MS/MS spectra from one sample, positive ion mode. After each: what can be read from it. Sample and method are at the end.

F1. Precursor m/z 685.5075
89.061 22
113.132 11 C8H17+
117.092 10
127.149 9 C9H19+
133.085 100 C6H13O3+
177.111 50 C8H17O4+
178.116 8
183.213 6
221.135 12
225.072 5
265.161 5
283.166 5
291.224 5
315.289 14 C19H39O3+
341.206 8
353.217 7 C16H33O8+
369.177 7
369.254 5
375.251 10 C23H35O4+
385.180 10
386.185 6
387.189 6
415.249 6
463.274 5
549.272 5
619.435 8
681.282 6
683.437 5
Call: Ion formula probably C35H73O12+. Class: Organooxygen compounds. Estimated probability 0.81. It comes off at 7.5 min.
Structure candidates for C35H72O12 [M+H]+, most likely first: 0.13 CCCCCCCCCCCCCOCCOCCOCCOCCOCCOCCOCCOCCOCCOCCOCCO | 0.05 CC(C)CCCCCCCCCCOCCOCCOCCOCCOCCOCCOCCOCCOCCOCCOCCO | 0.82 none of these

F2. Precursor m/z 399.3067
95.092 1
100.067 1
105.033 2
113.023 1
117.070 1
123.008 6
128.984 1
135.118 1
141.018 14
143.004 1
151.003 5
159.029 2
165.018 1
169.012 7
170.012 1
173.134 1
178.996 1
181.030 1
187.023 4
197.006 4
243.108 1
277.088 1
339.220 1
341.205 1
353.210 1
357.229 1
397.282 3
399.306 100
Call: Small ions: 117.070 C9H9+, 113.023 C5H5O3+. Formula: undetermined. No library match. It comes off at 7.5 min.

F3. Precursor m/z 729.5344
89.060 38 C4H9O2+
113.132 5 C8H17+
117.092 11 C6H13O2+
127.148 6 C9H19+
131.071 11 C6H11O3+
133.085 100 C6H13O3+
134.090 6
141.166 5
149.058 5
161.117 5 C8H17O3+
177.112 58 C8H17O4+
178.114 7
183.209 22
184.073 6
184.213 5
221.137 16 C10H21O5+
227.238 8
271.263 8 C17H35O2+
315.289 9 C19H39O3+
371.214 4
433.289 6
547.329 5 C24H51O13+
663.466 14 C35H67O11+ loss of C2H10O2
664.463 5
725.468 7
726.466 8
727.479 5
729.533 7 precursor
Call: Tentatively CCCCCCCCCCCCCOCCOCCOCCOCCOCCOCCOCCOCCOCCOCCOCCOCCO or a related isomer (C37H76O13, [M+H]+). Class: Organooxygen compounds. Estimated probability 0.50. It comes off at 7.6 min.
Structure candidates for C37H76O13 [M+H]+, most likely first: 0.36 CCCCCCCCCCCCCOCCOCCOCCOCCOCCOCCOCCOCCOCCOCCOCCOCCO | 0.06 CC(C)CCCCCCCCCCOCCOCCOCCOCCOCCOCCOCCOCCOCCOCCOCCOCCO | 0.05 CCCCCCC(CCCCC)COCCOCCOCCOCCOCCOCCOCCOCCOCCOCCOCCOCCO | 0.04 CCCCCCCC(CCCCC)OCCOCCOCCOCCOCCOCCOCCOCCOCCOCCOCCOCCO | 0.49 none of these

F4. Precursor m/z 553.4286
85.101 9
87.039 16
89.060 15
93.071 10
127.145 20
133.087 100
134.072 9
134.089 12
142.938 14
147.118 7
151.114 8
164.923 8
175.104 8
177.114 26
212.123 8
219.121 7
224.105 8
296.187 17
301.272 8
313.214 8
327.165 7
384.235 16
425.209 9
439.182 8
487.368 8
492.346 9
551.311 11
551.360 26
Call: Ion formula probably C29H61O9+. Some main peaks are unassigned, so the spectrum may be mixed. It comes off at 7.6 min.

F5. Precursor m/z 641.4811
89.060 33 C4H9O2+
113.131 11
133.086 100 C6H13O3+
149.133 7 C11H17+
177.112 48 C8H17O4+
189.118 8
193.121 9 C12H17O2+
199.169 7 C12H23O2+
201.164 10 C15H21+
221.143 14
227.239 14
231.174 10 C16H23O+
239.151 10
265.161 9
315.287 7 C19H39O3+
325.202 9
337.099 19
340.215 9
365.136 10
371.229 11
384.248 8
393.349 15
411.367 12
427.352 9
429.360 12
575.409 14
638.407 8
639.399 12
Call: C33H69O11+; most likely C33H68O11 as [M+H]+. No structure assigned. Class: Organooxygen compounds. Estimated probability 0.74. It comes off at 7.6 min.
Structure candidates for C33H68O11 [M+H]+, most likely first: 0.19 C13-Alcohol-10-ethoxylate, CCCCCCCCCCCCCOCCOCCOCCOCCOCCOCCOCCOCCOCCOCCO | 0.81 none of these

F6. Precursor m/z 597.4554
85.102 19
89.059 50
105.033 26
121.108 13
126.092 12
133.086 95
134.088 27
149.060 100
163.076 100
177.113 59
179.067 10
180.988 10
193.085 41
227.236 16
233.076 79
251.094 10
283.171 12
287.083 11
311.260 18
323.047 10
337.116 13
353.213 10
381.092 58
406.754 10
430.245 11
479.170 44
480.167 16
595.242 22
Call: Ion formula probably C31H65O10+. A better scan would help confirm this. It comes off at 7.6 min.

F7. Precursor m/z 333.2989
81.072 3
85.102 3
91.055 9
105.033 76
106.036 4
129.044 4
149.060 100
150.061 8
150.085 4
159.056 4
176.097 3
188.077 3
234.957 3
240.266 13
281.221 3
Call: Ion formula probably C19H41O4+. A better scan would help confirm this. It comes off at 7.7 min.

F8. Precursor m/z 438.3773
85.101 7 C6H13+
89.061 41
89.092 7
96.049 6
117.090 10 C6H13O2+
122.103 7
125.095 5 C8H13O+
127.153 5
132.958 6
133.086 100
133.117 8
134.091 14
174.071 6
177.111 30
180.122 7 C7H18NO4+
181.038 6
189.085 5
195.126 10
201.174 6
233.058 5
239.146 55
240.152 6
265.125 7
275.137 5
301.185 7
315.291 5
341.212 6
421.357 16
Call: Ion formula probably C23H52NO6+. Estimated probability 0.68. It comes off at 7.7 min.
Structure candidates for C23H48O6 [M+NH4]+, most likely first: 0.38 2-[2-[2-[2-(2-tridecoxyethoxy)ethoxy]ethoxy]ethoxy]ethanol, CCCCCCCCCCCCCOCCOCCOCCOCCOCCO | 0.62 none of these

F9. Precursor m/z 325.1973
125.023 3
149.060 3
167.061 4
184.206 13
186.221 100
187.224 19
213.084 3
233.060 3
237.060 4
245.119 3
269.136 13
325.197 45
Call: Ion formula probably C16H30NaO5+. Another ion of the same compound would help confirm this. Some main peaks are unassigned, so the spectrum may be mixed. It comes off at 7.7 min.

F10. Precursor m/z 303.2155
89.024 100 C3H5O3+
89.044 9
90.029 8
99.008 51 C4H3O3+
101.060 6 C5H9O2+
103.056 7
118.023 18
121.064 5 C8H9O+
135.029 11 C4H7O5+
135.120 9
145.086 13 C7H13O3+
149.026 7
163.077 12
165.006 5
165.070 7
177.077 7
191.166 12
218.933 7
229.043 9
233.071 5
293.199 8
Call: Ion formula probably C16H31O5+. Estimated probability 0.68. It comes off at 7.7 min.
Structure candidates for C16H30O5 [M+H]+, most likely first: 0.08 dihexyl 2-hydroxybutanedioate, CCCCCCOC(=O)CC(O)C(=O)OCCCCCC | 0.05 hexyl 2-(2-hexoxy-2-oxoethoxy)acetate, CCCCCCOC(=O)COCC(=O)OCCCCCC | 0.04 4-dodecoxy-2-hydroxy-4-oxobutanoic acid, CCCCCCCCCCCCOC(=O)CC(O)C(=O)O | 0.83 none of these

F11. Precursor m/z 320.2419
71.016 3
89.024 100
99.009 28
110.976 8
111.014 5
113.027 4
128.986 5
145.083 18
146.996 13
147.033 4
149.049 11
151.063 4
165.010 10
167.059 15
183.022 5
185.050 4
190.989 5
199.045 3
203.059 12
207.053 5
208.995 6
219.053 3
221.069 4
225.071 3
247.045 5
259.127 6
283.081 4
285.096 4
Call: Ion formula probably C16H34NO5+. A better scan would help confirm this. It comes off at 7.7 min.

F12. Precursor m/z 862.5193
180.989 13 C4H6O6P+
199.000 6 C4H8O7P+
237.051 14 C8H14O6P+
293.114 13 C12H22O6P+
311.124 9 C12H24O7P+
349.176 10 C16H30O6P+
367.187 17 C16H32O7P+
389.168 3
423.248 67 C20H40O7P+
424.251 14
425.254 3
445.231 100 C21H35NO9+•
Call: Ion formula probably C40H82NO14P2+. Another ion of the same compound would help confirm this. Estimated probability 0.68. It comes off at 7.8 min.

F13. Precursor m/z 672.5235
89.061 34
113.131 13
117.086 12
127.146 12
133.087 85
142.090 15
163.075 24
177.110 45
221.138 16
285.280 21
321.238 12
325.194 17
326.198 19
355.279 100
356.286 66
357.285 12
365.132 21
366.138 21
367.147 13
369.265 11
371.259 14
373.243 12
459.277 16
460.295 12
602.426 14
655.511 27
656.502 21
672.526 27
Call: Ion formula probably C34H74NO11+. A better scan would help confirm this. It comes off at 7.8 min.

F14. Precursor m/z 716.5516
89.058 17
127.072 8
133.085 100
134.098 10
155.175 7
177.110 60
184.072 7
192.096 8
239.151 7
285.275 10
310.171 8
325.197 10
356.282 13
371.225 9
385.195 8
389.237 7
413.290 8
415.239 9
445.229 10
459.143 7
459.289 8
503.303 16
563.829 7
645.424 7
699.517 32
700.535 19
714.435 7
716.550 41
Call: Ion formula probably C36H78NO12+. A better scan would help confirm this. It comes off at 7.8 min.

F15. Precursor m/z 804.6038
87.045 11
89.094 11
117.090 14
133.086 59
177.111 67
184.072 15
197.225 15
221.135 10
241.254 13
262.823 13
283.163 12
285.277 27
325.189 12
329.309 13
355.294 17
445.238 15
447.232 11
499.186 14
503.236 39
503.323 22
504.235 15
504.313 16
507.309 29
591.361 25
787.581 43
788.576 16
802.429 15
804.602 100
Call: Small ions: 133.086 C6H13O3+. Formula: undetermined. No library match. It comes off at 7.9 min.

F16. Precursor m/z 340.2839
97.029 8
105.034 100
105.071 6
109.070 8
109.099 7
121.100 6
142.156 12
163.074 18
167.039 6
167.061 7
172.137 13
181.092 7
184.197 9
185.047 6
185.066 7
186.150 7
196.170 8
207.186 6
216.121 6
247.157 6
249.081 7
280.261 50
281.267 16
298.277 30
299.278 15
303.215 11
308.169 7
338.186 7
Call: Ion formula probably C20H38NO3+. Some main peaks are unassigned, so the spectrum may be mixed. It comes off at 7.9 min.

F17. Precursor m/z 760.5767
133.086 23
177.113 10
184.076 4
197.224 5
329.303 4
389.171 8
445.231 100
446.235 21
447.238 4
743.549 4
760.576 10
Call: C38H82NO13+; most likely C38H78O13 as [M+NH4]+. No structure assigned. Some main peaks are unassigned, so the spectrum may be mixed. It comes off at 7.9 min.

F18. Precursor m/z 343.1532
95.086 6
98.974 7
104.905 7
105.033 100 C7H5O+
106.036 8
112.044 4
117.068 4
119.081 6
133.107 6
135.050 5
137.007 7
146.068 4
161.026 8
162.036 7
163.077 24
186.100 6
189.094 7
207.050 6
211.066 6
223.152 5
280.216 5
280.264 12
281.268 5
289.066 5
298.279 5
299.270 4
335.201 5
Call: [M+H]+ of C20H22O5; probably Di(propylene glycol) dibenzoate, CC(COCC(C)OC(=O)c1ccccc1)OC(=O)c1ccccc1 or a near isomer. Estimated probability 0.74. It comes off at 7.9 min.
Structure candidates for C20H22O5 [M+H]+, most likely first: 0.43 Di(propylene glycol) dibenzoate, CC(COCC(C)OC(=O)c1ccccc1)OC(=O)c1ccccc1 | 0.12 3-(2-benzoyloxypropoxy)propyl benzoate, CC(COCCCOC(=O)c1ccccc1)OC(=O)c1ccccc1 | 0.10 2-(2-benzoyloxypropoxy)propyl benzoate, CC(COC(=O)c1ccccc1)OCC(C)OC(=O)c1ccccc1 | 0.35 none of these

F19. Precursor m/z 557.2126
119.084 5
131.083 3
133.085 3
139.106 3
143.024 3
149.059 3 C9H9O2+
151.108 3
153.087 3 C7H14NaO2+
179.032 3 C7H8NaO4+
227.127 4 C12H19O4+
247.211 4
271.256 5
287.232 3
293.083 3
312.264 3
317.227 3 C24H29+
356.284 3
383.199 3
384.250 3
435.175 33 C24H28NaO6+
436.183 5 C24H29NaO6+•
527.292 3
553.303 3
553.342 3
553.869 7
555.327 4
555.399 5
557.213 100 precursor
Call: Ion formula probably C31H34NaO8+. Estimated probability 0.54. It comes off at 7.9 min.

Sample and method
Species: Homo sapiens
Mass spectrometer: maXis
Study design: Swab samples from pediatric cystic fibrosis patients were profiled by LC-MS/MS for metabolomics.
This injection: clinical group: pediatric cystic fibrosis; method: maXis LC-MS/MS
Study: Pediatric CF samples
Tags: Cystic fibrosis, pediatric
